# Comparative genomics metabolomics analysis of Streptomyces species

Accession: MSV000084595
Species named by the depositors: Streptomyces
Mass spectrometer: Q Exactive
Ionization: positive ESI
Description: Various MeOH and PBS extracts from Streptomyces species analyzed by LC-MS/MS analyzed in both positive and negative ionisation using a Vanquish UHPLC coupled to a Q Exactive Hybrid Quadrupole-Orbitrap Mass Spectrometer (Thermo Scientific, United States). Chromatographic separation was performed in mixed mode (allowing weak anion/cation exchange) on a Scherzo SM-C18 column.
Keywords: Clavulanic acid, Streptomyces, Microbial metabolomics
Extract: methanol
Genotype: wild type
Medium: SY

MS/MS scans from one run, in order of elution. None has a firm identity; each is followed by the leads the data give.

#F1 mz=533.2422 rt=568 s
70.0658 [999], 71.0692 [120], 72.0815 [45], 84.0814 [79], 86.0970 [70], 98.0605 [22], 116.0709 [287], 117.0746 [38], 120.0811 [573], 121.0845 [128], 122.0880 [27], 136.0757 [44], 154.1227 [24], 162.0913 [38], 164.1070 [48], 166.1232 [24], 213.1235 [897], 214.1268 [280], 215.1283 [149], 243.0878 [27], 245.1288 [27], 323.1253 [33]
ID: Fragments with one fitting formula: 120.0811 C8H10N+, 116.0709 C5H10NO2+, 86.0970 C5H12N+, 84.0814 C5H10N+. Possible markers: 120.0811 (phenylalanine immonium). No formula scored well. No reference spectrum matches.

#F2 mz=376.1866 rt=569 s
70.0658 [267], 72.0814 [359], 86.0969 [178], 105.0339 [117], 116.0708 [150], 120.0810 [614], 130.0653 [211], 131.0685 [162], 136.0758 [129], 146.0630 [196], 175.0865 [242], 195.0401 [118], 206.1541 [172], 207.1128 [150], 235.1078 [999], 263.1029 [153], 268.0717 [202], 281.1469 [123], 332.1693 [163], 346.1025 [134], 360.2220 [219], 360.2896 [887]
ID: Tentative composition C19H26N3O5+.

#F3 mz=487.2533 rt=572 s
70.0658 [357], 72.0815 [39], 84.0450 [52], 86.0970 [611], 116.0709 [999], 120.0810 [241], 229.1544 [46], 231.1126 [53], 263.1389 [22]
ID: Tentative composition C25H35N4O6+.
Ranked candidates for C25H34N4O6 [M+H]+: CC(C)CC(NC(=O)C(Cc1ccccc1)NC(=O)C1CCC(=O)N1)C(=O)N1CCCC1C(=O)O (in silico): 14%; none of these: 86%

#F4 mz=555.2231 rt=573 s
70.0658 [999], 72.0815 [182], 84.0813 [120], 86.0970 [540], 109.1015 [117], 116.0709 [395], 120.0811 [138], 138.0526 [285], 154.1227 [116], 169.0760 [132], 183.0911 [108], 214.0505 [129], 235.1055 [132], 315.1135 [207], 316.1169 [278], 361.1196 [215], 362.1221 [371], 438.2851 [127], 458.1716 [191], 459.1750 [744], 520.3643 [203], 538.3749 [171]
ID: Fragments with one fitting formula: 154.1227 C9H16NO+, 120.0811 C8H10N+, 116.0709 C5H10NO2+, 109.1015 C8H13+, 86.0970 C5H12N+, 84.0813 C5H10N+. Possible markers: 86.0970 (leucine or isoleucine immonium). No formula scored well. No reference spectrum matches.

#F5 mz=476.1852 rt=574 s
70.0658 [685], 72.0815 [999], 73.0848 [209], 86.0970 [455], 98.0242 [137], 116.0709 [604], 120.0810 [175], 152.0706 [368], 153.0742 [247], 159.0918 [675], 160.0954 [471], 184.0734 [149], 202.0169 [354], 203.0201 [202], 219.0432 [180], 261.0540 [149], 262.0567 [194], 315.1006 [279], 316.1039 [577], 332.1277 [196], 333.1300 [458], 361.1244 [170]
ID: Fragments with one fitting formula: 159.0918 C10H11N2+, 152.0706 C8H10NO2+, 120.0810 C8H10N+, 116.0709 C5H10NO2+, 98.0242 C4H4NO2+, 86.0970 C5H12N+. Possible markers: 159.0918 (tryptophan immonium), 120.0810 (phenylalanine immonium). No formula scored well. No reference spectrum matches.

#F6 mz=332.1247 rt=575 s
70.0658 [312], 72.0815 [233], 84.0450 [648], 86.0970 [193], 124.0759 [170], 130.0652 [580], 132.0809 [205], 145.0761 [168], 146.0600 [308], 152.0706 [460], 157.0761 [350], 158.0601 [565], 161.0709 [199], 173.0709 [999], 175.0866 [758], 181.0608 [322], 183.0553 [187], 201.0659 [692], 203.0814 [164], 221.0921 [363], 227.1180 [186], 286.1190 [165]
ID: Neutral losses: CH2O2 to 286.1190. Tentative composition C16H18N3O5+.

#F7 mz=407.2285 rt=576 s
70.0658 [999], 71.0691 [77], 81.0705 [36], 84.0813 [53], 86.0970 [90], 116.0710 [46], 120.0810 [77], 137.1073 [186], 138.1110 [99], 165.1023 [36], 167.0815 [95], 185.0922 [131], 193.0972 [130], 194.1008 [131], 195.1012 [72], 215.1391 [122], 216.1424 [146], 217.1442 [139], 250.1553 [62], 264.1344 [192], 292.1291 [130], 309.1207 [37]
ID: Main product ions: 264.1344 C13H18N3O3+, 185.0922 C8H13N2O3+, 137.1073 C8H13N2+, 70.0658 C4H8N+. Tentative composition C20H31N4O5+.

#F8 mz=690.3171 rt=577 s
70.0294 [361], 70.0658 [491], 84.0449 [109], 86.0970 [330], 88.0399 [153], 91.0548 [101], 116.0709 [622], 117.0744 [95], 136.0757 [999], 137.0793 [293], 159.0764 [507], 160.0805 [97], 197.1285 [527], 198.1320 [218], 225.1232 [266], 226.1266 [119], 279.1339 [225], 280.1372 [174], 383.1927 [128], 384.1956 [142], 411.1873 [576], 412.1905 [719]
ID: C32H45N6O11+; most likely C32H44N6O11 as [M+H]+. No structure assigned. What was isolated is the M+1 isotope of that ion.

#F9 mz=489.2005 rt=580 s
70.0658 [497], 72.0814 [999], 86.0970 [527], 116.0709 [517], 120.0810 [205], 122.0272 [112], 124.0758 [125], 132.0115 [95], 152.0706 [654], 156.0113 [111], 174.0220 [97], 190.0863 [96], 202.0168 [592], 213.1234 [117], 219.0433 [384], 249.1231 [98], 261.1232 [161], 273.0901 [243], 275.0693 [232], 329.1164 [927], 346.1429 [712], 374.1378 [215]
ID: Fragments with one fitting formula: 152.0706 C8H10NO2+, 124.0758 C7H10NO+, 120.0810 C8H10N+, 116.0709 C5H10NO2+, 86.0970 C5H12N+. Possible markers: 120.0810 (phenylalanine immonium), 86.0970 (leucine or isoleucine immonium). No formula scored well. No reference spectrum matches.

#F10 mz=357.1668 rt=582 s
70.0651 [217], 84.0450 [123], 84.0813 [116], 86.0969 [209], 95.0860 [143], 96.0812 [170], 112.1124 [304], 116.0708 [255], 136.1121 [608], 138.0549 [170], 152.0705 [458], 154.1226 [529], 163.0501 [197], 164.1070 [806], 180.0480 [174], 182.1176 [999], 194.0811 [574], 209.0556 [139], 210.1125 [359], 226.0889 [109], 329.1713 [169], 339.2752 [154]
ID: Fragments with one fitting formula: 164.1070 C10H14NO+, 154.1226 C9H16NO+, 152.0705 C8H10NO2+, 136.1121 C9H14N+, 116.0708 C5H10NO2+, 112.1124 C7H14N+, 86.0969 C5H12N+, 70.0651 C4H8N+. Possible markers: 86.0969 (leucine or isoleucine immonium), 70.0651 (proline immonium). Tentative formulas, best first: C17H21N6O3+ 0.29. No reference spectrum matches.

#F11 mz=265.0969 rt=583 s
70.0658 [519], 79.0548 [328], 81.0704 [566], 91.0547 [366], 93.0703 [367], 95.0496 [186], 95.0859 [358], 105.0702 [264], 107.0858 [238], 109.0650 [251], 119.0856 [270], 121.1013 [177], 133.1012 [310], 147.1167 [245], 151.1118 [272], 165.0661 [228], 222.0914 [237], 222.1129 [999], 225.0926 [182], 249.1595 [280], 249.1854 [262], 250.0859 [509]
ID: Neutral losses: HNCO to 222.0914. Composition C16H13N2O2+; not identified further. Another ion of the same compound would help confirm this.

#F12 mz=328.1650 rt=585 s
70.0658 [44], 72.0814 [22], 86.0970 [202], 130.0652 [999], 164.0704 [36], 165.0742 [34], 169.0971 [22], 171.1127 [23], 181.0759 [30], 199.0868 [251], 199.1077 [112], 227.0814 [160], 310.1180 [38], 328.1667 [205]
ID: Tentative composition C18H22N3O3+. Another ion of the same compound would help confirm this.

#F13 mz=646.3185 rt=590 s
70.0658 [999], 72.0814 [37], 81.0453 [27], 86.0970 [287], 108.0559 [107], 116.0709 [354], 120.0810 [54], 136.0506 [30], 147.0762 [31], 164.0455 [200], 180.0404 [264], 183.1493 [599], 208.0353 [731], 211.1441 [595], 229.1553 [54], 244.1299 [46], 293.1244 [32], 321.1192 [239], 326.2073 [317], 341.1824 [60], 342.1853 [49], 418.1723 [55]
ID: Fragments with one fitting formula: 164.0455 C7H6N3O2+, 120.0810 C8H10N+, 116.0709 C5H10NO2+, 108.0559 C5H6N3+, 86.0970 C5H12N+. Possible markers: 86.0970 (leucine or isoleucine immonium). No formula scored well. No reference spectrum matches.

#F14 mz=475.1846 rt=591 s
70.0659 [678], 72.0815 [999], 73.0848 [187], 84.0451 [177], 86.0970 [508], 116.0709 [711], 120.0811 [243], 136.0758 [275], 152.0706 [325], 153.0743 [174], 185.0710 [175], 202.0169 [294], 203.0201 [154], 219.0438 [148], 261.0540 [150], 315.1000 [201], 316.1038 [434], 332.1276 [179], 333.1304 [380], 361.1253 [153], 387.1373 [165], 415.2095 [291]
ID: Fragments with one fitting formula: 152.0706 C8H10NO2+, 136.0758 C8H10NO+, 120.0811 C8H10N+, 116.0709 C5H10NO2+, 86.0970 C5H12N+. Possible markers: 136.0758 (tyrosine immonium), 120.0811 (phenylalanine immonium), 86.0970 (leucine or isoleucine immonium). No formula scored well. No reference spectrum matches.

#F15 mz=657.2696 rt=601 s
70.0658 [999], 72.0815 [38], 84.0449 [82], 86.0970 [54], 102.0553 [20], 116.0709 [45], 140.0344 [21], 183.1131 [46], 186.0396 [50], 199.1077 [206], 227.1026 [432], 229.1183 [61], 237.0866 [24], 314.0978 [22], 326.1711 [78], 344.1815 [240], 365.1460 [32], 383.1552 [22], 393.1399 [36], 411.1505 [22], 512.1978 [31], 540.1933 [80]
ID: Fragments with one fitting formula: 86.0970 C5H12N+, 84.0449 C4H6NO+. No formula scored well. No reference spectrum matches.
